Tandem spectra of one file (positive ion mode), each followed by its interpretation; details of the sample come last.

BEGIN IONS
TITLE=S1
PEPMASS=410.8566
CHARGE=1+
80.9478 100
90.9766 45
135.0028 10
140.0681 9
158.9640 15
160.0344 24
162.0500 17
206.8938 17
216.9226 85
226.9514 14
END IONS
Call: Likely inorganic or metal-containing ion. Confidence 0.80. RT = 0.3 min

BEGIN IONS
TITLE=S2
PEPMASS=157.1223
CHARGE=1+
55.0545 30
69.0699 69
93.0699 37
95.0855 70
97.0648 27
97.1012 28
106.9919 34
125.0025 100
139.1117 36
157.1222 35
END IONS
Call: Likely formula C9H16O2 ([M+H]+, ion C9H17O2+). Confidence 0.91. RT = 0.1 min.
Peaks:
157.1222 = precursor
139.1117 = C9H15O+ loss of H2O
97.1012 = C7H13+ loss of C2H4O2
97.0648 = C6H9O+ loss of C3H8O
95.0855 = C7H11+ loss of C2H6O2
93.0699 = C7H9+ loss of C2H8O2
69.0699 = C5H9+ loss of C4H8O2
55.0545 = C4H7+
Possible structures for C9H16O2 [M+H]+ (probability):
Delta-nonalactone, CCCCC1CCCC(=O)O1: 0.28
-Nonanolactone, CCCCCC1CCC(=O)O1: 0.14
3-Methyl-4-octanolide, CCCCC1OC(=O)CC1C: 0.05
4-Hydroxynonenal, CCCCCC(O)C=CC=O: 0.03
not listed: 0.50

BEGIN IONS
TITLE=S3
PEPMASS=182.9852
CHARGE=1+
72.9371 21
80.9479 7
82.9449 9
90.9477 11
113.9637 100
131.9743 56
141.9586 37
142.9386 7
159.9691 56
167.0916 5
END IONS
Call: Likely inorganic or metal-containing ion. Confidence 0.80. RT = 0.4 min

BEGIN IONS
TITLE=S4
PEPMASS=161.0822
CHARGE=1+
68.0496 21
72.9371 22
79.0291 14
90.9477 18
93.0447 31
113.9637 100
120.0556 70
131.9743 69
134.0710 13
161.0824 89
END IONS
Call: Tentative composition C8H9N4+. RT = 0.1 min

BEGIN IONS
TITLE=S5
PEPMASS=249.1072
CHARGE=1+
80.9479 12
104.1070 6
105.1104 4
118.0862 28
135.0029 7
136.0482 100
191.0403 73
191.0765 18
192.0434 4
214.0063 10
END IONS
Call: Tentative composition C8H14N6NaO2+. Confidence 0.53. RT = 0.3 min.
Peaks:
191.0403 = C5H6N5NaO2+•
136.0482 = C4H7N3NaO+
118.0862 = C5H12NO2+
104.1070 = C5H14NO+

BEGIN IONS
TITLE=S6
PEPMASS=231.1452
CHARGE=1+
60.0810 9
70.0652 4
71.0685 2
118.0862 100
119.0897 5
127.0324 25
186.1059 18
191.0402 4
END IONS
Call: Tentative composition C9H19N4O3+. The call may need more than this one scan. Confidence 0.67. RT = 0.4 min.
Peaks:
118.0862 = C5H12NO2+
70.0652 = C4H8N+
60.0810 = C3H10N+
Possible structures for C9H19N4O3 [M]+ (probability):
C[N+](C)(C)CC(=O)OCCOCCN=[N+]=[N-] (in silico): 0.10
not listed: 0.90

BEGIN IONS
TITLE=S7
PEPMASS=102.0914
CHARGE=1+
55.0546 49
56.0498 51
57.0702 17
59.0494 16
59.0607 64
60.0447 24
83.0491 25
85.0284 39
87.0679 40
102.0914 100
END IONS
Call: Tentative composition C5H12NO+. Confidence 0.71. RT = 0.1 min.
Peaks:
102.0914 = precursor
60.0447 = C2H6NO+ loss of C3H6
59.0494 = C3H7O+ loss of C2H5N
57.0702 = C4H9+ loss of CH3NO
56.0498 = C3H6N+ loss of C2H6O
55.0546 = C4H7+ loss of CH5NO

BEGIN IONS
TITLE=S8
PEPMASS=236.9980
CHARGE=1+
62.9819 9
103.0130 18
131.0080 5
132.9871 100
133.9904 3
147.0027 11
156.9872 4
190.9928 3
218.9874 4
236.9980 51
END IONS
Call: Tentative formulas, best first: C8H10ClO4S+ (score 0.09, explains 53%). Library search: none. RT = 0.4 min

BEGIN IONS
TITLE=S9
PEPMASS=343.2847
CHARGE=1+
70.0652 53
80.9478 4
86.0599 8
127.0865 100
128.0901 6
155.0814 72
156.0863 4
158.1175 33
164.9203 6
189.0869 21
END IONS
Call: By mass alone: 127.0865 C6H11N2O+, 86.0599 C4H8NO+, 70.0652 C4H8N+. No formula scored well. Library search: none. RT = 0.4 min

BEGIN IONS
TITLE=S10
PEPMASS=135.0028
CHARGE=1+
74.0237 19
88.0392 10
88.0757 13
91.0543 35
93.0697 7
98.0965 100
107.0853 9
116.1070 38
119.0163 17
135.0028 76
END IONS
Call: No formula scored well. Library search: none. RT = 0.4 min

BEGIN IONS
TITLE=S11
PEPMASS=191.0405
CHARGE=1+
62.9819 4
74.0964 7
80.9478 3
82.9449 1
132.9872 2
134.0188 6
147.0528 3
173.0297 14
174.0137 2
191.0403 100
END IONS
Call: Mass differences fit NH3 to 174.0137, H2O to 173.0297. No formula scored well. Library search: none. RT = 0.3 min

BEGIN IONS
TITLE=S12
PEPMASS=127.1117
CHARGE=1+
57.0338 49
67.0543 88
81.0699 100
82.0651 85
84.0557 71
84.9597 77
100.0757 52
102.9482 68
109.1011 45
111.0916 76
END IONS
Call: Mass differences fit H2O to 109.1011, C2H6O to 81.0699. By mass alone: 111.0916 C6H11N2+, 109.1011 C8H13+, 84.0557 C3H6N3+, 82.0651 C5H8N+, 81.0699 C6H9+, 67.0543 C5H7+, 57.0338 C3H5O+. No formula scored well. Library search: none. RT = 0.1 min

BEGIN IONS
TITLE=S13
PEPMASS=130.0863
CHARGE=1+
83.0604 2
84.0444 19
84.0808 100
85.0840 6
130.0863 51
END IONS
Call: [M+H]+ of C6H11NO2; best candidate, uncertain: Pipecolic acid, O=C(O)C1CCCCN1. Class: Carboxylic acids and derivatives. Confidence 0.69. RT = 0.4 min.
Peaks:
130.0863 = precursor
84.0808 = C5H10N+ loss of CH2O2
84.0444 = C4H6NO+ loss of C2H6O
Possible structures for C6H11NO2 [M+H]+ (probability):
Pipecolic acid, O=C(O)C1CCCCN1: 0.69
not listed: 0.31

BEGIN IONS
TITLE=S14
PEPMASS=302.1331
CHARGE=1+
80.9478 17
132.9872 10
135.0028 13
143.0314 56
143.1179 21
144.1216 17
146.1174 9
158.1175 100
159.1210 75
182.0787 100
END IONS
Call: By mass alone: 158.1175 C8H16NO2+, 146.1174 C7H16NO2+, 143.1179 C7H15N2O+. No formula scored well. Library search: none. RT = 0.4 min

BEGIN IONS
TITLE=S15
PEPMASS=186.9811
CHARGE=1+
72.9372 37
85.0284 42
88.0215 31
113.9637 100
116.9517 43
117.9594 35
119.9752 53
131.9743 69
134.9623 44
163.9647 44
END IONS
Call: Likely inorganic or metal-containing ion. A better scan would help confirm this. Confidence 0.78. RT = 0.1 min

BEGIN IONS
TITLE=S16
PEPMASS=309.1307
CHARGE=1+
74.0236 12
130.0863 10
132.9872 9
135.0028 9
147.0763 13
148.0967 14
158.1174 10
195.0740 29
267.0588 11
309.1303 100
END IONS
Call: By mass alone: 158.1174 C8H16NO2+, 148.0967 C6H14NO3+, 147.0763 C5H11N2O3+, 130.0863 C6H12NO2+, 74.0236 C2H4NO2+. No formula scored well. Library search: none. RT = 0.4 min

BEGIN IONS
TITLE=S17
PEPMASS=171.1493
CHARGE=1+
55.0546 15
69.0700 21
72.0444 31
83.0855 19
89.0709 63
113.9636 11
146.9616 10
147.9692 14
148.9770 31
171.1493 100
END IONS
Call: Tentative composition C9H19N2O+. Confidence 0.57. RT = 0.1 min.
Peaks:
171.1493 = precursor
89.0709 = C3H9N2O+ loss of C6H10
83.0855 = C6H11+ loss of C3H8N2O
72.0444 = C3H6NO+ loss of C6H13N
69.0700 = C5H9+
55.0546 = C4H7+

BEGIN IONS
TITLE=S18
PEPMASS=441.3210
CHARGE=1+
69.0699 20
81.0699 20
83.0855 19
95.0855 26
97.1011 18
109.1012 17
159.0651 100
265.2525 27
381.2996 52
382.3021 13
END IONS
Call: Likely formula C25H44O6 ([M+H]+, ion C25H45O6+). Confidence 0.98. RT = 0.1 min.
Peaks:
381.2996 = C23H41O4+ loss of C2H4O2
265.2525 = C18H33O+
159.0651 = C7H11O4+
109.1012 = C8H13+
97.1011 = C7H13+
95.0855 = C7H11+
83.0855 = C6H11+
81.0699 = C6H9+
69.0699 = C5H9+

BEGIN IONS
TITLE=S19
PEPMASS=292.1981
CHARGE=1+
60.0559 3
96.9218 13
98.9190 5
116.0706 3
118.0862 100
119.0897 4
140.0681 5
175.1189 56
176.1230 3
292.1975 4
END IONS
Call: By mass alone: 118.0862 C5H12NO2+. No formula scored well. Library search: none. RT = 0.3 min

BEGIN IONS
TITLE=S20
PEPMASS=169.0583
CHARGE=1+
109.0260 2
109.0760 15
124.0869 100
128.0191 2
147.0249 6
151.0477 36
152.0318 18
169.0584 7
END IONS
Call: Composition C5H10N2NaO3+; not identified further. Some main peaks are unassigned, so the spectrum may be mixed. RT = 0.3 min

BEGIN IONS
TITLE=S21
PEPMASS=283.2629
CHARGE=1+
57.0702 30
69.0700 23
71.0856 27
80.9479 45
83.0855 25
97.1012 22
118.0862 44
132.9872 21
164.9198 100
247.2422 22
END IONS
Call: Composition C18H35O2+; not identified further. Some main peaks are unassigned, so the spectrum may be mixed. RT = 0.4 min

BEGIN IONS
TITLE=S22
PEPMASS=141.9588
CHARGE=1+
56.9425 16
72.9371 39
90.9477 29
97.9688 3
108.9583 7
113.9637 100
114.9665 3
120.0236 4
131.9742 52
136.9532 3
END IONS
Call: Likely inorganic or metal-containing ion. Confidence 0.80. RT = 0.2 min

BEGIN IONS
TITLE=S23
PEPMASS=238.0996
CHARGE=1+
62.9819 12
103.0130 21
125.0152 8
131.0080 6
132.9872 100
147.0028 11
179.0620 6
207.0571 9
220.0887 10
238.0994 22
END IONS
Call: Tentative composition C13H17ClNO+. Some main peaks are unassigned, so the spectrum may be mixed. RT = 0.4 min

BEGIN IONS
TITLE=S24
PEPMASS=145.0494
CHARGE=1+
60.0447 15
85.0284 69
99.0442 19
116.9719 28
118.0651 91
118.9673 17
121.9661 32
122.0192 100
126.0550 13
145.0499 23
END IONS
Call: Composition C6H9O4+; not identified further. Some main peaks are unassigned, so the spectrum may be mixed. RT = 0.2 min

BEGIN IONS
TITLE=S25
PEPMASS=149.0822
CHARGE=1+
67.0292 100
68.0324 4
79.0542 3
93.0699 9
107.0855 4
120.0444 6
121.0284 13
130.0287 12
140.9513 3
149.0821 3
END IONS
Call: Tentative composition C7H9N4+. The call may need more than this one scan. Confidence 0.82. RT = 0.1 min.
Peaks:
149.0821 = precursor
67.0292 = C3H3N2+ loss of C4H6N2

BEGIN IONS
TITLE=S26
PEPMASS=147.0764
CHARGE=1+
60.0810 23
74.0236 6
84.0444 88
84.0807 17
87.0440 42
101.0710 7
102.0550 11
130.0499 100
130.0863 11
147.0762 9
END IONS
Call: [M+H]+ of C5H10N2O3, probably Glutamine, NC(=O)CCC(N)C(=O)O. Confidence 0.88. RT = 0.3 min.
Peaks:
147.0762 = precursor
130.0499 = C5H8NO3+ loss of NH3
102.0550 = C4H8NO2+ loss of CH3NO
101.0710 = C4H9N2O+ loss of CH2O2
87.0440 = C4H7O2+ loss of CH4N2O
84.0444 = C4H6NO+ loss of CH5NO2
74.0236 = C2H4NO2+ loss of C3H7NO
60.0810 = C3H10N+ loss of C2HNO3
Possible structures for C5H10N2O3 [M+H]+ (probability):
Glutamine, NC(=O)CCC(N)C(=O)O: 0.88
not listed: 0.12

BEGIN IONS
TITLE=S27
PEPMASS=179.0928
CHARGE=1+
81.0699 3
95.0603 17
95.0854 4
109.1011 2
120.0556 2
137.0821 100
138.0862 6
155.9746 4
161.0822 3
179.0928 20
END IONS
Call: Likely formula C8H10N4O ([M+H]+, ion C8H11N4O+). Confidence 0.89. RT = 0.1 min.
Peaks:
179.0928 = precursor
137.0821 = C6H9N4+ loss of C2H2O
95.0603 = C5H7N2+ loss of C3H4N2O

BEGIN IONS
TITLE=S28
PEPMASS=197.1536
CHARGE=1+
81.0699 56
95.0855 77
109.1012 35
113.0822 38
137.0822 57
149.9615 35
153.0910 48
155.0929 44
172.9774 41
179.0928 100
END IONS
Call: Composition C12H21O2+; not identified further. Confidence 0.99. RT = 0.2 min.
Peaks:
153.0910 = C9H13O2+ loss of C3H8
109.1012 = C8H13+ loss of C4H8O2
95.0855 = C7H11+
81.0699 = C6H9+

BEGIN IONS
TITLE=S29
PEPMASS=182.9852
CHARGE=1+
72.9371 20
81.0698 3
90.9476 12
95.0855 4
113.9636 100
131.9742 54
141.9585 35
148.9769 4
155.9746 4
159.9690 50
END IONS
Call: Likely inorganic or metal-containing ion. Confidence 0.80. RT = 0.0 min

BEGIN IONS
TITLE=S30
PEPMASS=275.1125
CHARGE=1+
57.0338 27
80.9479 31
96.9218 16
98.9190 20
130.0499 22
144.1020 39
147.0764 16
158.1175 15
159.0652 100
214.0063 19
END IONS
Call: Tentative composition C12H19O7+. The call may need more than this one scan. Some main peaks are unassigned, so the spectrum may be mixed. RT = 0.4 min

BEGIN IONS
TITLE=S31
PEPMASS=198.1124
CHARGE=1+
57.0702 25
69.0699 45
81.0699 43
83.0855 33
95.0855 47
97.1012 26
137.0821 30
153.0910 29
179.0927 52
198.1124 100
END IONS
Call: Tentative composition C10H16NO3+. Confidence 0.87. RT = 0.1 min.
Peaks:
198.1124 = precursor
153.0910 = C9H13O2+ loss of CH3NO
97.1012 = C7H13+
95.0855 = C7H11+
83.0855 = C6H11+
81.0699 = C6H9+
69.0699 = C5H9+
57.0702 = C4H9+

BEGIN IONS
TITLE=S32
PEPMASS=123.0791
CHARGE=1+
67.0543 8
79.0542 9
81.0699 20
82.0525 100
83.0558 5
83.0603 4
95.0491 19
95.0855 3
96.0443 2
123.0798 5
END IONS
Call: Mass differences fit C2H4 to 95.0491. By mass alone: 95.0491 C6H7O+, 81.0699 C6H9+, 79.0542 C6H7+, 67.0543 C5H7+. No formula scored well. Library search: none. RT = 0.0 min

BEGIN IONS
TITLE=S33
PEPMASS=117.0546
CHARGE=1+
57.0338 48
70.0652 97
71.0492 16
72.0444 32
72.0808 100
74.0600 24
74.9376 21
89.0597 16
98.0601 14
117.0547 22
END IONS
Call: Mass differences fit CO to 89.0597, CH2O2 to 71.0492, C2H4O2 to 57.0338. By mass alone: 89.0597 C4H9O2+, 72.0444 C3H6NO+, 71.0492 C4H7O+, 57.0338 C3H5O+. No formula scored well. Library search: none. RT = 0.1 min

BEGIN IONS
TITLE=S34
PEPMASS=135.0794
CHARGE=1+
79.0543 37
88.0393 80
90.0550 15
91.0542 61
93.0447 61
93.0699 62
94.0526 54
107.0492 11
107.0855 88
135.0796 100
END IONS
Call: Mass differences fit CO to 107.0855, C2H4 to 107.0492, C2H2O to 93.0699. By mass alone: 107.0855 C8H11+, 107.0492 C7H7O+, 93.0699 C7H9+, 93.0447 C5H5N2+, 91.0542 C7H7+, 79.0543 C6H7+. No formula scored well. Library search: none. RT = 0.1 min

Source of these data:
Sample origin: Baboon
MS platform: Q Exactive
Study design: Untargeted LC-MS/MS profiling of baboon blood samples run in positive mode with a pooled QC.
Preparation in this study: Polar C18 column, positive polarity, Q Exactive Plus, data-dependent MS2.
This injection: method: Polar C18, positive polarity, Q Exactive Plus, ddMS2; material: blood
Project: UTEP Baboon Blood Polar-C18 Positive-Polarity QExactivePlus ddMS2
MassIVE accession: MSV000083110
